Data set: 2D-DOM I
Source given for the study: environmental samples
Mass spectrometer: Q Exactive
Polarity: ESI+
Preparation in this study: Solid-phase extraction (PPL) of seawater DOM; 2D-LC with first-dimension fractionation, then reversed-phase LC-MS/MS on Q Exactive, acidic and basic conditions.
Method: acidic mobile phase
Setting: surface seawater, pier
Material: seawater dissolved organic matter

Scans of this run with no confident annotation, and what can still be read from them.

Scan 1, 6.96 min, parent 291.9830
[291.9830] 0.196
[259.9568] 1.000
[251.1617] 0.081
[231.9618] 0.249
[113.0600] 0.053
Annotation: Mass differences fit CH4O to 259.9568, C2H4O2 to 231.9618.

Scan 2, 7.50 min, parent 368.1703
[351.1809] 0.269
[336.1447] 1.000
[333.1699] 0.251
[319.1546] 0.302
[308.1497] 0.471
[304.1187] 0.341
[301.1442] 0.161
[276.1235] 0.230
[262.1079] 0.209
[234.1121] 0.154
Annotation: Ion C18H26NO7+, likely [M+H]+ of C18H25NO7; structure open.
Peak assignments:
  m/z 234.1121 C13H16NO3+
  m/z 262.1079 C14H16NO4+
  m/z 276.1235 C15H18NO4+ loss of C3H8O3
  m/z 304.1187 C16H18NO5+ loss of C2H8O2
  m/z 308.1497 C16H22NO5+ loss of C2H4O2
  m/z 336.1447 C17H22NO6+ loss of CH4O

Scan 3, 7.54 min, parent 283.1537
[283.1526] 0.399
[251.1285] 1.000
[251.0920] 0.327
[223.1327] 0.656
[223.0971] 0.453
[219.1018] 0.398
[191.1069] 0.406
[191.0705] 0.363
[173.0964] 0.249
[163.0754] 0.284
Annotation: Ion C15H23O5+, likely [M+H]+ of C15H22O5; structure open.
Peak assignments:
  m/z 163.0754 C10H11O2+
  m/z 173.0964 C12H13O+
  m/z 191.1069 C12H15O2+ loss of C3H8O3
  m/z 219.1018 C13H15O3+ loss of C2H8O2
  m/z 223.0971 C12H15O4+ loss of C3H8O
  m/z 223.1327 C13H19O3+ loss of C2H4O2
  m/z 251.1285 C14H19O4+ loss of CH4O
  m/z 283.1526 precursor

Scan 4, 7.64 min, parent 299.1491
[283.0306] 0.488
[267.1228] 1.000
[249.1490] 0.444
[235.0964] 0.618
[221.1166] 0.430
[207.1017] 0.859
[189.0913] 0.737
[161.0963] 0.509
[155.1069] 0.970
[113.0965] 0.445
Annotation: Ion C15H23O6+, likely [M+H]+ of C15H22O6; structure open.
Peak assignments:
  m/z 113.0965 C7H13O+
  m/z 155.1069 C9H15O2+
  m/z 161.0963 C11H13O+
  m/z 189.0913 C12H13O2+
  m/z 207.1017 C12H15O3+ loss of C3H8O3
  m/z 235.0964 C13H15O4+ loss of C2H8O2
  m/z 267.1228 C14H19O5+ loss of CH4O

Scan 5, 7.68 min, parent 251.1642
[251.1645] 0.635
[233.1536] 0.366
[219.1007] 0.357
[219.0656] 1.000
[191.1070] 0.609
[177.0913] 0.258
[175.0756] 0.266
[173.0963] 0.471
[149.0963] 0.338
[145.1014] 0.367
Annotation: Ion C15H23O3+, likely [M+H]+ of C15H22O3; structure open.
Peak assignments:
  m/z 145.1014 C11H13+
  m/z 149.0963 C10H13O+
  m/z 173.0963 C12H13O+ loss of C3H10O2
  m/z 177.0913 C11H13O2+ loss of C4H10O
  m/z 191.1070 C12H15O2+ loss of C3H8O
  m/z 233.1536 C15H21O2+ loss of H2O
  m/z 251.1645 precursor

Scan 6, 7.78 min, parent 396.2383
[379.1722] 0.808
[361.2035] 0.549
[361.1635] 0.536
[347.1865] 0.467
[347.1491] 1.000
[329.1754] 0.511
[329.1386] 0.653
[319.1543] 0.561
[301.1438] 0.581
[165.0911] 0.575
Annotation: Unknown.

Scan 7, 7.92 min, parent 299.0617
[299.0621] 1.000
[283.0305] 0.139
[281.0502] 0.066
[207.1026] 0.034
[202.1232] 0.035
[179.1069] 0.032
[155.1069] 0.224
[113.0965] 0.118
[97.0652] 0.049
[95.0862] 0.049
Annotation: By mass alone: 97.0652 C6H9O+, 95.0862 C7H11+.

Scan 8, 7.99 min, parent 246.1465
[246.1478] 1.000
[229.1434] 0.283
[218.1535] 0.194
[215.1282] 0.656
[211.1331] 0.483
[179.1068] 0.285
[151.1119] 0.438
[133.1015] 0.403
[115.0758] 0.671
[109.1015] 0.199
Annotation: Ion C13H21NNaO2+, likely [M+Na]+ of C13H21NO2; structure open. This ion alone may not settle the call.
Peak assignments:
  m/z 109.1015 C8H13+
  m/z 115.0758 C6H11O2+
  m/z 133.1015 C10H13+
  m/z 151.1119 C10H15O+ loss of C3H6NNaO
  m/z 179.1068 C11H15O2+ loss of C2H6NNa
  m/z 215.1282 C12H18NNaO+•
  m/z 229.1434 C13H20NNaO+•
  m/z 246.1478 precursor
